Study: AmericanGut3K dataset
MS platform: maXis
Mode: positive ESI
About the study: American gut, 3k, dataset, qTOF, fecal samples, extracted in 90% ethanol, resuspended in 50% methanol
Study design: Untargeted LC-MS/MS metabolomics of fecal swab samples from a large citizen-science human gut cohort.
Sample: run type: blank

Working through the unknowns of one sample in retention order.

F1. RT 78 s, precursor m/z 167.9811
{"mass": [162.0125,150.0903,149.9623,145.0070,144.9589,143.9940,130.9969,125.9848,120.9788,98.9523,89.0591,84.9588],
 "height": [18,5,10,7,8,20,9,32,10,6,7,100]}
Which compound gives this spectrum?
Likely inorganic or metal-containing ion. (p = 0.80)

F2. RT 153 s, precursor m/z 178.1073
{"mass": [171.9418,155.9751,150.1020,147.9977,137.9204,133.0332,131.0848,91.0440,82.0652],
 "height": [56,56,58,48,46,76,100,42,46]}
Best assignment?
Tentative composition C7H16NO4+.

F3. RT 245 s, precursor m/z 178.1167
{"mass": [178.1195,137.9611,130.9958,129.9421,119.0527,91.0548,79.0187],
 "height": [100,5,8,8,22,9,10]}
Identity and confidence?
Unassigned.

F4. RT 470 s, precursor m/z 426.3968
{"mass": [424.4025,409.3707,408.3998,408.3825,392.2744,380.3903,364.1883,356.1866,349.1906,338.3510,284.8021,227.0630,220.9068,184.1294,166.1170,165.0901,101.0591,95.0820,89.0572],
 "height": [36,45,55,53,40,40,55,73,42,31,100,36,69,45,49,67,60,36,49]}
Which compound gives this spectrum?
Tentative composition C26H52NO3+. A better scan would help confirm this. Some main peaks are unassigned, so the spectrum may be mixed.

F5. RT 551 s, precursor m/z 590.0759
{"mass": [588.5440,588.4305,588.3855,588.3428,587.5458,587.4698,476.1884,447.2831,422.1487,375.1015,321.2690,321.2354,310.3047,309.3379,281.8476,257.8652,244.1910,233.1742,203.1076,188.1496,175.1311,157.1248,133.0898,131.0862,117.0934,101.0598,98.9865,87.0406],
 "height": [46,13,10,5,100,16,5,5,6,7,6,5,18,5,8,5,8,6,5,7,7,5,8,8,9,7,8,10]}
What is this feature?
By mass alone: 131.0862 C10H11+, 101.0598 C5H9O2+.
